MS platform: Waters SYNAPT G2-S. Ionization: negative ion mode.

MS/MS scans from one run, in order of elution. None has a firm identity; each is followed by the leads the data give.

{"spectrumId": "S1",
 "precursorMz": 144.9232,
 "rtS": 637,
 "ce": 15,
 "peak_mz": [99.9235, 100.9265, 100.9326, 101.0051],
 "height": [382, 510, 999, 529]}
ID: Likely inorganic or metal-containing ion. This scan alone may not settle the call. Estimated probability 0.77.

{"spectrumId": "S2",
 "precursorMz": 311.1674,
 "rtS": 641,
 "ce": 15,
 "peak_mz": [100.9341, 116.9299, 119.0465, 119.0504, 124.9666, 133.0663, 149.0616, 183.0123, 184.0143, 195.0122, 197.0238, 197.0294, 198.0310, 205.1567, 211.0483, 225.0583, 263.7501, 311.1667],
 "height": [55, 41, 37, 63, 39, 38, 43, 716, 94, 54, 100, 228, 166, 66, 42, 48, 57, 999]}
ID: C17H27O3S-; most likely C17H28O3S as [M-H]-. No structure assigned. Class: Benzene and substituted derivatives. This scan alone may not settle the call. Estimated probability 0.93.
Structure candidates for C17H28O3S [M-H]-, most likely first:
- 4-undecan-3-ylbenzenesulfonic acid, CCCCCCCCC(CC)c1ccc(S(=O)(=O)O)cc1 (0.05)
- 4-undecan-6-ylbenzenesulfonic acid, CCCCCC(CCCCC)c1ccc(S(=O)(=O)O)cc1 (0.04)
- C11-LAS, CCCCCCC(CCCC)c1ccc(S(=O)(=O)O)cc1 (0.03)
- 4-undecan-4-ylbenzenesulfonic acid, CCCCCCCC(CCC)c1ccc(S(=O)(=O)O)cc1 (in silico) (0.03)
- not listed (0.85)

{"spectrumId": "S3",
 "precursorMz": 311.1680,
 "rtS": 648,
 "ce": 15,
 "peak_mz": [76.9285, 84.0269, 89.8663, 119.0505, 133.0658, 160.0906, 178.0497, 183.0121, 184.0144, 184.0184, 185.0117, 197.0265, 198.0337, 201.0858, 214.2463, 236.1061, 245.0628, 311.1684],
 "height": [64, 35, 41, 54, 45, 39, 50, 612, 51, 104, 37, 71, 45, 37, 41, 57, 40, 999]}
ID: Fragment formulas: 197.0265 C9H9O3S-, 183.0121 C8H7O3S-. Best ion formula, uncertain: C17H27O3S-. Estimated probability 0.64.

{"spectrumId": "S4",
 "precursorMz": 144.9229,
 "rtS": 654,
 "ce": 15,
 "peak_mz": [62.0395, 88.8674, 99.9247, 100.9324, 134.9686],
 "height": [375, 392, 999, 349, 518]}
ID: Likely inorganic or metal-containing ion. This scan alone may not settle the call. Estimated probability 0.78.

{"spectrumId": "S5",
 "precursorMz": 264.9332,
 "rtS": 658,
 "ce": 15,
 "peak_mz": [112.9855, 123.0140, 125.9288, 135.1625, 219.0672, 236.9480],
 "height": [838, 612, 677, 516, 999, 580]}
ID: Likely inorganic or metal-containing ion. This scan alone may not settle the call. Estimated probability 0.78.

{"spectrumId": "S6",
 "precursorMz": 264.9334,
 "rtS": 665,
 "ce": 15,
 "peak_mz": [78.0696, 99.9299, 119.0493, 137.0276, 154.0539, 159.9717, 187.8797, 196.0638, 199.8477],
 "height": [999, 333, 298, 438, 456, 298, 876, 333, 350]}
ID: Likely inorganic or metal-containing ion. This scan alone may not settle the call. Estimated probability 0.78.

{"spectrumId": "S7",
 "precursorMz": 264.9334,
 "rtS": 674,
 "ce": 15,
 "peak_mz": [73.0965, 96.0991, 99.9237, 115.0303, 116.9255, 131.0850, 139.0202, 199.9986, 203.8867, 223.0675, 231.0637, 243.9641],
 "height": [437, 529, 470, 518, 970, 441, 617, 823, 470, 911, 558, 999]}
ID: Likely inorganic or metal-containing ion. This scan alone may not settle the call. Estimated probability 0.76.

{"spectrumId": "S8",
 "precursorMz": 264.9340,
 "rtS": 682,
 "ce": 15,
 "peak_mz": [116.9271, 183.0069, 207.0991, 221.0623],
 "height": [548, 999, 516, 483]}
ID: Likely inorganic or metal-containing ion. This scan alone may not settle the call. Estimated probability 0.78.

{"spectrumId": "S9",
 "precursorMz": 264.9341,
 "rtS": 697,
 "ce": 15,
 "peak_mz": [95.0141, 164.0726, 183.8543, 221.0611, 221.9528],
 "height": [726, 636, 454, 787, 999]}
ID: Likely inorganic or metal-containing ion. This scan alone may not settle the call. Estimated probability 0.78.

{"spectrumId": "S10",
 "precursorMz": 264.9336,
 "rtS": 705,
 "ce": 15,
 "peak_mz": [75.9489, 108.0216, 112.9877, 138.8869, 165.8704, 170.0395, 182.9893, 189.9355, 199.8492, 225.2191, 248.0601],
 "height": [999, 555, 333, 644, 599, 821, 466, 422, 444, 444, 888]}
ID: Likely inorganic or metal-containing ion. This scan alone may not settle the call. Estimated probability 0.78.

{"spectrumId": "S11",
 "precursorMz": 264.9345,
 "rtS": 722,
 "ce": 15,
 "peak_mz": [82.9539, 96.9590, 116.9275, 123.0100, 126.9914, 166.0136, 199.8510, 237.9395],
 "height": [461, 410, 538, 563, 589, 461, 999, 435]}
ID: Likely inorganic or metal-containing ion. This scan alone may not settle the call. Estimated probability 0.78.

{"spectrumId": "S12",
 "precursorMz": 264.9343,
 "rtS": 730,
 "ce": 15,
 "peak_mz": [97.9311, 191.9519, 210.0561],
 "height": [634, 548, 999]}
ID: Likely inorganic or metal-containing ion. This scan alone may not settle the call. Estimated probability 0.78.

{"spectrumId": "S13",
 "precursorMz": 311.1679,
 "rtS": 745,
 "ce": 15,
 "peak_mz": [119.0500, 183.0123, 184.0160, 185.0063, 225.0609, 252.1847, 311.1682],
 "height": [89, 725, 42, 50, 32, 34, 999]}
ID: C17H27O3S-; most likely C17H28O3S as [M-H]-. No structure assigned. Class: Benzene and substituted derivatives. This scan alone may not settle the call. Estimated probability 0.93.
Structure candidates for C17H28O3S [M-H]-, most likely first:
- 4-undecan-3-ylbenzenesulfonic acid, CCCCCCCCC(CC)c1ccc(S(=O)(=O)O)cc1 (0.12)
- 4-undecan-6-ylbenzenesulfonic acid, CCCCCC(CCCCC)c1ccc(S(=O)(=O)O)cc1 (0.10)
- C11-LAS, CCCCCCC(CCCC)c1ccc(S(=O)(=O)O)cc1 (0.06)
- 4-undecan-2-ylbenzenesulfonic acid, CCCCCCCCCC(C)c1ccc(S(=O)(=O)O)cc1 (0.06)
- not listed (0.66)

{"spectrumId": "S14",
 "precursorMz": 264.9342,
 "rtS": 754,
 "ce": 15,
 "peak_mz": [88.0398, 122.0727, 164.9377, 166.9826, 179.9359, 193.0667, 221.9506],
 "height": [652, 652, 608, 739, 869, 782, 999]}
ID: Likely inorganic or metal-containing ion. This scan alone may not settle the call. Estimated probability 0.78.

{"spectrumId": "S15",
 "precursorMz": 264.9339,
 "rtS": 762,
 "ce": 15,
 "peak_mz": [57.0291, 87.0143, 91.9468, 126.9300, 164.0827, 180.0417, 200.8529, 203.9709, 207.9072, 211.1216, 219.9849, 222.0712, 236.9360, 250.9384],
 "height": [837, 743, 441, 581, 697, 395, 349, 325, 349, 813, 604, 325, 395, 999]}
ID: Likely inorganic or metal-containing ion. This scan alone may not settle the call. Estimated probability 0.78.

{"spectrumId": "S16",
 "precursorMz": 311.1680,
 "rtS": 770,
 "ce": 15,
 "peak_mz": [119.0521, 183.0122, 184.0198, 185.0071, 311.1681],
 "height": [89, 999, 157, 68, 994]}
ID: [M-H]- of C17H28O3S; a weak lead is 4-undecan-3-ylbenzenesulfonic acid, CCCCCCCCC(CC)c1ccc(S(=O)(=O)O)cc1 or something close to it. Class: Benzene and substituted derivatives. Estimated probability 0.51.
Structure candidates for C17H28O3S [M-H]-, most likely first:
- 4-undecan-2-ylbenzenesulfonic acid, CCCCCCCCCC(C)c1ccc(S(=O)(=O)O)cc1 (0.14)
- 4-undecan-3-ylbenzenesulfonic acid, CCCCCCCCC(CC)c1ccc(S(=O)(=O)O)cc1 (0.05)
- C11-LAS, CCCCCCC(CCCC)c1ccc(S(=O)(=O)O)cc1 (0.04)
- not listed (0.77)

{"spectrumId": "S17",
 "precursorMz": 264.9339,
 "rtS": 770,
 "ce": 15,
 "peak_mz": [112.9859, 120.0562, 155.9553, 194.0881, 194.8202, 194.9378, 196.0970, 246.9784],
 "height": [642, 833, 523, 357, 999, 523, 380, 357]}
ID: Likely inorganic or metal-containing ion. This scan alone may not settle the call. Estimated probability 0.78.

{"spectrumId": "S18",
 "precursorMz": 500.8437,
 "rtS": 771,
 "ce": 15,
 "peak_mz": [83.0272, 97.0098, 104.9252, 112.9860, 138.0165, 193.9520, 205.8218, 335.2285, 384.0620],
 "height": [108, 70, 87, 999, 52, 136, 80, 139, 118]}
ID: Likely inorganic or metal-containing ion. This scan alone may not settle the call. Estimated probability 0.78.

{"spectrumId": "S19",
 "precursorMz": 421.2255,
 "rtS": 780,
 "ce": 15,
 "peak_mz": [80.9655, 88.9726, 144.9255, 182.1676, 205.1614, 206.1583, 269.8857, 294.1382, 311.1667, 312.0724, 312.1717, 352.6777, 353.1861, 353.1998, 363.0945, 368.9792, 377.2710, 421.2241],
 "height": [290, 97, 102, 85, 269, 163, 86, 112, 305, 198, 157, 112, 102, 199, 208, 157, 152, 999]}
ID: Best ion formula, uncertain: C20H37O7S-. The call may need more than this one scan.

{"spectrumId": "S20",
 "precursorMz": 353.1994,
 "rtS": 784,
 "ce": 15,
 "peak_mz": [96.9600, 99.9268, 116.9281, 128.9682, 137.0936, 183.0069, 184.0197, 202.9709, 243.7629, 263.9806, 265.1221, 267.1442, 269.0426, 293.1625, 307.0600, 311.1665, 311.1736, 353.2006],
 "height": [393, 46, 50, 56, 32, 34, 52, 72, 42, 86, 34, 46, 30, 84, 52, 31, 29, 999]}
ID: Best ion formula, uncertain: C16H33O6S-. The call may need more than this one scan.

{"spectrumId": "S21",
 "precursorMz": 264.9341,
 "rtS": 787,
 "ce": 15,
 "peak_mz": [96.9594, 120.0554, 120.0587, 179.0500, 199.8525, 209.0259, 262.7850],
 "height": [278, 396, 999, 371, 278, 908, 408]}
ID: Likely inorganic or metal-containing ion. This scan alone may not settle the call. Estimated probability 0.78.

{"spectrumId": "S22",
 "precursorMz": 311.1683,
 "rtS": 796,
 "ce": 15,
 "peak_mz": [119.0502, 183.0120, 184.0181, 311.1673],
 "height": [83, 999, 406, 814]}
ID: C17H27O3S-; most likely C17H28O3S as [M-H]-. No structure assigned. Class: Benzene and substituted derivatives. This scan alone may not settle the call. Estimated probability 0.93.
Structure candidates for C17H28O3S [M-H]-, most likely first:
- 4-undecan-3-ylbenzenesulfonic acid, CCCCCCCCC(CC)c1ccc(S(=O)(=O)O)cc1 (0.05)
- 4-undecan-6-ylbenzenesulfonic acid, CCCCCC(CCCCC)c1ccc(S(=O)(=O)O)cc1 (0.04)
- C11-LAS, CCCCCCC(CCCC)c1ccc(S(=O)(=O)O)cc1 (0.03)
- 4-undecan-4-ylbenzenesulfonic acid, CCCCCCCC(CCC)c1ccc(S(=O)(=O)O)cc1 (in silico) (0.03)
- not listed (0.85)

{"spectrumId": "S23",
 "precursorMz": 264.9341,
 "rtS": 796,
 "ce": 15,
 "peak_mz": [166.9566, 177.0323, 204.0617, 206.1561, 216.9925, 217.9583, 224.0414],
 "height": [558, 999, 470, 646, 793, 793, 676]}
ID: Likely inorganic or metal-containing ion. This scan alone may not settle the call. Estimated probability 0.78.

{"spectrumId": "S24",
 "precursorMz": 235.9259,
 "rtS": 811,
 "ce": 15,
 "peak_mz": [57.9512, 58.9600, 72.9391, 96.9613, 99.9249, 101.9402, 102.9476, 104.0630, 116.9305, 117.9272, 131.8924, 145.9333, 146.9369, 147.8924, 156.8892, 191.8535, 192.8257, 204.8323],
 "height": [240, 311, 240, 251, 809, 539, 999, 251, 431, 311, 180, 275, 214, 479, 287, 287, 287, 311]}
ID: Likely inorganic or metal-containing ion. This scan alone may not settle the call. Estimated probability 0.78.

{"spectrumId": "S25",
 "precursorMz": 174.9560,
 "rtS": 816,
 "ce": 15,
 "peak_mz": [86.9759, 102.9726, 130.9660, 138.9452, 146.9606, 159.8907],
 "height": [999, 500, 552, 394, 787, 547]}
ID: Likely inorganic or metal-containing ion. Estimated probability 0.80.
